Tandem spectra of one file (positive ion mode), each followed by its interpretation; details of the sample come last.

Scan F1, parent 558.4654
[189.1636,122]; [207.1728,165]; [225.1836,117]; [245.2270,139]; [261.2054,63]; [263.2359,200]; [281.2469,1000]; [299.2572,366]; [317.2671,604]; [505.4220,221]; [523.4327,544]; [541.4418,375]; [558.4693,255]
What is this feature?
Tentative composition C32H64NO6+. (p = 0.89). Retention 114 s.
Assigned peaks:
- 189.1636 C14H21+
- 225.1836 C14H25O2+
- 245.2270 C18H29+
- 261.2054 C14H29O4+
- 263.2359 C18H31O+
- 281.2469 C18H33O2+
- 299.2572 C18H35O3+
- 317.2671 C18H37O4+
- 523.4327 C32H59O5+
- 558.4693 C32H64NO6+ (precursor)

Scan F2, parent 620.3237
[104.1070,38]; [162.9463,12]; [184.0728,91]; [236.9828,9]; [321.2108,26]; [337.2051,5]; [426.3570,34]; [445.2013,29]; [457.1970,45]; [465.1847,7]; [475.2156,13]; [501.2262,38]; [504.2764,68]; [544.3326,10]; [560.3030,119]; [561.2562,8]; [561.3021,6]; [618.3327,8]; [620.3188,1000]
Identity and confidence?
Mass differences fit C2H4O2 to 560.3030. Low-mass fragments fit 104.1070 C5H14NO+. Commonly read as 104.1070 (choline), though other structures fit. No formula scored well. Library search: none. Retention 114 s.

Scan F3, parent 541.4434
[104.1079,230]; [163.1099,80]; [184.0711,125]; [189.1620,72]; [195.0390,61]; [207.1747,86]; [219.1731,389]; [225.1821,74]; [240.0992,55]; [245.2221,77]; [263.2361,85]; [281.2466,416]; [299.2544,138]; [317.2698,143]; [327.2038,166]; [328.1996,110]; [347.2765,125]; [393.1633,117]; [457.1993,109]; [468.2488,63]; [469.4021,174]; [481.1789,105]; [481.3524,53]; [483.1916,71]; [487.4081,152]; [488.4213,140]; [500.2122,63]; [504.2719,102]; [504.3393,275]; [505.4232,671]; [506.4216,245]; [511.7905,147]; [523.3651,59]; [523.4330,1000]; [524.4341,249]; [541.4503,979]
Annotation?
Tentative composition C32H61O6+. A better scan would help confirm this. (p = 0.69). Retention 116 s.
Assigned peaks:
- 207.1747 C14H23O+
- 219.1731 C15H23O+
- 263.2361 C18H31O+
- 281.2466 C18H33O2+
- 317.2698 C18H37O4+
- 469.4021 C32H53O2+
- 488.4213 C32H56O3+•
- 505.4232 C32H57O4+
- 523.4330 C32H59O5+
- 541.4503 C32H61O6+ (precursor)

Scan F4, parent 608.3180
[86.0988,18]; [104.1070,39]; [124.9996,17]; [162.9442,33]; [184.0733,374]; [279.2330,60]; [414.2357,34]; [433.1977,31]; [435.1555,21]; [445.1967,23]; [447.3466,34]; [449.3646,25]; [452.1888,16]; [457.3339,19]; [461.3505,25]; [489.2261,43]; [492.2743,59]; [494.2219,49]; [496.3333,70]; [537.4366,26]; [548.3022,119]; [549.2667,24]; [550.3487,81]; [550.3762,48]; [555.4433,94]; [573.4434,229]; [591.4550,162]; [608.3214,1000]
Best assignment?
Tentative composition C28H51NO11P+. Retention 116 s.

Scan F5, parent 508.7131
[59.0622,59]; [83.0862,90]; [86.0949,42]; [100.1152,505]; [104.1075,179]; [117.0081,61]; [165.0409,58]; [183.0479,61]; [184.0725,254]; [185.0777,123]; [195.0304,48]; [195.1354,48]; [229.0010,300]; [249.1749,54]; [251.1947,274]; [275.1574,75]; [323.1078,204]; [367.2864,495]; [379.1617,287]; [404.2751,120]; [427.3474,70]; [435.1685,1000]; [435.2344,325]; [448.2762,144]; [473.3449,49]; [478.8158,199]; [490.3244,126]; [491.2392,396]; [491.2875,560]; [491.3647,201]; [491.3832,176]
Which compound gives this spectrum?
Low-mass fragments fit 104.1075 C5H14NO+, 83.0862 C6H11+. Commonly read as 104.1075 (choline), though other structures fit. No formula scored well. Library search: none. Retention 124 s.

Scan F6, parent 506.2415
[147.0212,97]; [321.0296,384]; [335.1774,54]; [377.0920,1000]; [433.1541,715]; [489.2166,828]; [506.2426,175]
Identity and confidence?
Likely formula C23H38O7P2 ([M+NH4]+, ion C23H42NO7P2+). (p = 0.81). Retention 131 s.
Assigned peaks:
- 147.0212 C5H8O3P+
- 321.0296 C11H15O7P2+
- 335.1774 C19H28O3P+
- 377.0920 C15H23O7P2+
- 433.1541 C19H31O7P2+
- 489.2166 C23H39O7P2+
- 506.2426 C23H42NO7P2+ (precursor)
Candidates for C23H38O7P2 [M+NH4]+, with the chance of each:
- CC(C)(C)c1cc(C(C)(C)C)c(OP2OCC3(CO2)COP(=O)(O)OC3)c(C(C)(C)C)c1 (in silico): 18%
- something else: 82%

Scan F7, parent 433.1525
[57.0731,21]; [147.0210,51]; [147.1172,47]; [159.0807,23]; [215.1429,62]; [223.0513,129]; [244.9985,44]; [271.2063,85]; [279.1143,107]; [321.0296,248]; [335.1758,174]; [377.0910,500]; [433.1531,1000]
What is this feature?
Mass differences fit C4H8 to 377.0910, H3PO4 to 335.1758. Low-mass fragments fit 147.1172 C11H15+. Tentative formulas, best first: C24H27NaO4P+, score 0.10. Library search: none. Retention 133 s.

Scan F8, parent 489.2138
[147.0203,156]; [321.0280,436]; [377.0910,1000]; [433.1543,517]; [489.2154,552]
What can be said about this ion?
Tentative composition C23H39O7P2+. Another ion of the same compound would help confirm this. (p = 0.80). Retention 133 s.
Assigned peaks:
- 147.0203 C5H8O3P+
- 321.0280 C11H15O7P2+
- 377.0910 C15H23O7P2+
- 433.1543 C19H31O7P2+
- 489.2154 C23H39O7P2+ (precursor)

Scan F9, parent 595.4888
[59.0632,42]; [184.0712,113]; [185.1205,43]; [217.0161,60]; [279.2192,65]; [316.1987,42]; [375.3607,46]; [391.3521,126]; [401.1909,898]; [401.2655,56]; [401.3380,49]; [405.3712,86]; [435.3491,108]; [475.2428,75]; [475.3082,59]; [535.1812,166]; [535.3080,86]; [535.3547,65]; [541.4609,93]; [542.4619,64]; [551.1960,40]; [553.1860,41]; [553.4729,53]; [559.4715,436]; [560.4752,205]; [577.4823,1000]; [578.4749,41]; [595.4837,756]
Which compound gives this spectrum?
Mass differences fit H2O to 577.4823, 2 H2O to 559.4715. No formula scored well. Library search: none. Retention 136 s.

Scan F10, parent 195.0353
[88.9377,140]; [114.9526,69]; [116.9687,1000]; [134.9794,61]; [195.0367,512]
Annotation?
Reads as inorganic or metal-containing ion. (p = 0.80). Retention 138 s.

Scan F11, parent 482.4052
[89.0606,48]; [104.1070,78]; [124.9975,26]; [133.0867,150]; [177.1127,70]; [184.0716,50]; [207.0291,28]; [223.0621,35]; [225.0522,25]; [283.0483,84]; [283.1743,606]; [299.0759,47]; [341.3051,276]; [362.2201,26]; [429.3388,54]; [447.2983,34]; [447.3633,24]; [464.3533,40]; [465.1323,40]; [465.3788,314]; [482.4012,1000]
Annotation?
Low-mass fragments fit 133.0867 C6H13O3+, 104.1070 C5H14NO+, 89.0606 C4H9O2+. Commonly read as 133.0867 (polyethylene glycol unit), though other structures fit. No formula scored well. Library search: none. Retention 138 s.

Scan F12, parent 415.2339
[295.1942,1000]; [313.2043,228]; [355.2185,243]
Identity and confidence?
Tentative formulas, best first: C18H41O6P2+, score 0.10. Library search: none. Retention 141 s.

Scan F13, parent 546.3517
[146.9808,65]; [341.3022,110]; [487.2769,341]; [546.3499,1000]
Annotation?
Probably LPC 18:0, C26H54NO7P, as [M+Na]+. (p = 0.74). Retention 141 s.
Assigned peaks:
- 146.9808 C2H5NaO4P+
- 487.2769 C23H45NaO7P+
- 546.3499 C26H54NNaO7P+ (precursor)

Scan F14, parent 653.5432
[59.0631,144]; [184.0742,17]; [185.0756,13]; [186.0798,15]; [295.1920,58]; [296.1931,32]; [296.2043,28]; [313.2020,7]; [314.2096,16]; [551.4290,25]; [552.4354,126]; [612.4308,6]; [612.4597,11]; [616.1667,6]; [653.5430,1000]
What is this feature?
Tentative composition C38H73N2O6+. Another ion of the same compound would help confirm this. (p = 0.75). Retention 142 s.
Assigned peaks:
- 184.0742 C9H12O4+•
- 186.0798 C11H10N2O+•
- 295.1920 C17H27O4+
- 313.2020 C17H29O5+
- 551.4290 C33H59O6+
- 552.4354 C33H60O6+•
- 653.5430 C38H73N2O6+ (precursor)

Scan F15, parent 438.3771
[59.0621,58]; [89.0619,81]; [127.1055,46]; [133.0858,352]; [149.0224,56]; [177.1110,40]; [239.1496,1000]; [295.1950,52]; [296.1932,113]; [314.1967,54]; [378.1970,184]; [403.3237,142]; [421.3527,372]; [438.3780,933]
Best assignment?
Likely formula C23H48O6 ([M+NH4]+, ion C23H52NO6+). A better scan would help confirm this. (p = 0.92). Retention 145 s.
Assigned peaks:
- 239.1496 C10H23O6+
- 421.3527 C23H49O6+
- 438.3780 C23H52NO6+ (precursor)
Candidates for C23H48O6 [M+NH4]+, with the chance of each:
- 2-[2-[2-[2-(2-tridecoxyethoxy)ethoxy]ethoxy]ethoxy]ethanol, CCCCCCCCCCCCCOCCOCCOCCOCCOCCO: 30%
- something else: 70%

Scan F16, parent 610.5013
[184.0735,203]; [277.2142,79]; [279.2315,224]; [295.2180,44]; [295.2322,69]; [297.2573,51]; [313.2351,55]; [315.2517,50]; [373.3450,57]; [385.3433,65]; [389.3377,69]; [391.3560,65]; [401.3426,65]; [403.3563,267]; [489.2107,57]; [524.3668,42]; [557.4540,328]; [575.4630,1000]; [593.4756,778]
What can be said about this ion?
Likely formula C36H64O6 ([M+NH4]+, ion C36H68NO6+). (p = 0.96). Retention 146 s.
Assigned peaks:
- 184.0735 C9H12O4+•
- 279.2315 C18H31O2+
- 297.2573 C22H33+
- 315.2517 C18H35O4+
- 373.3450 C26H45O+
- 391.3560 C26H47O2+
- 403.3563 C27H47O2+
- 557.4540 C36H61O4+
- 593.4756 C36H65O6+

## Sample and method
Organism: Homo sapiens
Material: blood plasma
Treatment: electroconvulsive therapy
Time: baseline before first ECT
Clinical group: treatment-resistant depression
Method: QTOF positive mode
Title: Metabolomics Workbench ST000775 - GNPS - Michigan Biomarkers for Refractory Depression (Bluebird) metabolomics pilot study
